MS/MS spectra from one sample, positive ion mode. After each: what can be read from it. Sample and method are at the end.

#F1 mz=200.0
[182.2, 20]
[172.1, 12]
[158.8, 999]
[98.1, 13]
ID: Reads as inorganic or metal-containing ion. RT 38.6 min. Collision energy 35.

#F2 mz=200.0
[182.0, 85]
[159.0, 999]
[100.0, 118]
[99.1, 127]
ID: Reads as inorganic or metal-containing ion. The spectrum may be mixed. RT 39.1 min. Collision energy 35.

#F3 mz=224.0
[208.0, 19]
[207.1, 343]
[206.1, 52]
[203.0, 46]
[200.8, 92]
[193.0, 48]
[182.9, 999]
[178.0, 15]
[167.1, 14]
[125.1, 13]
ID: Reads as inorganic or metal-containing ion. The spectrum may be mixed. RT 39.1 min. Collision energy 35.

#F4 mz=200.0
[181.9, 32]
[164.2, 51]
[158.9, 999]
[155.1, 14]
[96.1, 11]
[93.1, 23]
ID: Reads as inorganic or metal-containing ion. RT 39.2 min. Collision energy 35.

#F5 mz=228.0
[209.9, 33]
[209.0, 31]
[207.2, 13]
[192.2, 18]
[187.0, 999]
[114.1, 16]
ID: Reads as inorganic or metal-containing ion. RT 39.2 min. Collision energy 35.

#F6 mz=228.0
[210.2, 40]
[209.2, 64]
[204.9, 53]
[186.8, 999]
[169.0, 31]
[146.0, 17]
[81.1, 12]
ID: Reads as inorganic or metal-containing ion. A better scan would help confirm this. RT 39.2 min. Collision energy 35.

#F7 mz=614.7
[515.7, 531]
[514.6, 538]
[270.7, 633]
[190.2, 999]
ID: Reads as inorganic or metal-containing ion. RT 39.2 min. Collision energy 35.

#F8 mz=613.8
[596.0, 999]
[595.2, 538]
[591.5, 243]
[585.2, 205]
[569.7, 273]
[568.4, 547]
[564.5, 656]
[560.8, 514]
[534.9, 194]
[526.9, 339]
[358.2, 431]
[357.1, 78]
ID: Reads as inorganic or metal-containing ion. RT 39.3 min. Collision energy 35.

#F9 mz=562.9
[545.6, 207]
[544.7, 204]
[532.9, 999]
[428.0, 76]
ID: Reads as inorganic or metal-containing ion. RT 39.4 min. Collision energy 35.

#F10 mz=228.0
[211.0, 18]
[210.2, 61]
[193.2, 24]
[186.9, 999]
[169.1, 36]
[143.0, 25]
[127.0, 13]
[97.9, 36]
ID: Reads as inorganic or metal-containing ion. RT 39.7 min. Collision energy 35.

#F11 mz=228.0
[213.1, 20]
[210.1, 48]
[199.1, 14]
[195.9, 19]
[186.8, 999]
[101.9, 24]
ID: Reads as inorganic or metal-containing ion. RT 39.8 min. Collision energy 35.

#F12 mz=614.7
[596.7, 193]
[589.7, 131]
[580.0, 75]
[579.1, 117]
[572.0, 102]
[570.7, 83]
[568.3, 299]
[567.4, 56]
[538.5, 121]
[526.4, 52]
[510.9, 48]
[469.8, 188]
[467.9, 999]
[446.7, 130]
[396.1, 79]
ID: Reads as inorganic or metal-containing ion. RT 39.8 min. Collision energy 35.

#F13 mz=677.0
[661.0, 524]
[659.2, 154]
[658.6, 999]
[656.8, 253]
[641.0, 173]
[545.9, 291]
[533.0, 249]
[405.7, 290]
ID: Reads as inorganic or metal-containing ion. RT 39.9 min. Collision energy 35.

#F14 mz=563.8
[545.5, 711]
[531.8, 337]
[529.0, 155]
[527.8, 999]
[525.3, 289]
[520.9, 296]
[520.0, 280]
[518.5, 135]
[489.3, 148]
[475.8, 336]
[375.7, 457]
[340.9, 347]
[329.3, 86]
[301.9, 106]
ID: Reads as inorganic or metal-containing ion. RT 39.9 min. Collision energy 35.

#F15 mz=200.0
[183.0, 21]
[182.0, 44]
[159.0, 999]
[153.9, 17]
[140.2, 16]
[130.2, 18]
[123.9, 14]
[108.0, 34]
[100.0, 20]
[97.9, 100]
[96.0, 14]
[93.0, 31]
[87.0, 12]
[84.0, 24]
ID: Reads as inorganic or metal-containing ion. RT 40.0 min. Collision energy 35.

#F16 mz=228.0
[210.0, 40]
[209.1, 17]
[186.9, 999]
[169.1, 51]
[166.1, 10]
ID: Reads as inorganic or metal-containing ion. The spectrum may be mixed. RT 40.2 min. Collision energy 35.

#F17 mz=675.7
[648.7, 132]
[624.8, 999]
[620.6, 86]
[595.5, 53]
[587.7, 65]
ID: Reads as inorganic or metal-containing ion. RT 40.2 min. Collision energy 35.

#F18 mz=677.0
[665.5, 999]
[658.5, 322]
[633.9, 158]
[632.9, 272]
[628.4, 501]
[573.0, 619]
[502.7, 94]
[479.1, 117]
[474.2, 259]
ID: Reads as inorganic or metal-containing ion. RT 40.3 min. Collision energy 35.

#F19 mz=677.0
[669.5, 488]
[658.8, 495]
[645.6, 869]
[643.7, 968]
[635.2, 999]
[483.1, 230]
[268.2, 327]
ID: Reads as inorganic or metal-containing ion. RT 40.5 min. Collision energy 35.

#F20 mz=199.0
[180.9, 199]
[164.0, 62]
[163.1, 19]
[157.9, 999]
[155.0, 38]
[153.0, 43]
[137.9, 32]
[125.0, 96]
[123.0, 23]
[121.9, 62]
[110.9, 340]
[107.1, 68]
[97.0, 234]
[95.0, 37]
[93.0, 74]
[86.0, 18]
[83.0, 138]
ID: Reads as inorganic or metal-containing ion. The spectrum may be mixed. RT 40.6 min. Collision energy 35.

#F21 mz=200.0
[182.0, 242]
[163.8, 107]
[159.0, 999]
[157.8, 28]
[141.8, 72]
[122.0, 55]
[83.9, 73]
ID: Reads as inorganic or metal-containing ion. The spectrum may be mixed. RT 40.9 min. Collision energy 35.

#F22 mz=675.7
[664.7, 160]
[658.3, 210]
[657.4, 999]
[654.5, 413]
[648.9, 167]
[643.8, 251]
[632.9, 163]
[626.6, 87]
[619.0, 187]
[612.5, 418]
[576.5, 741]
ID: Reads as inorganic or metal-containing ion. RT 41.1 min. Collision energy 35.

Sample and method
Mass spectrometer: LTQ-FT (Thermo Fisher Scientific)
Sample: a blank or control run
Project: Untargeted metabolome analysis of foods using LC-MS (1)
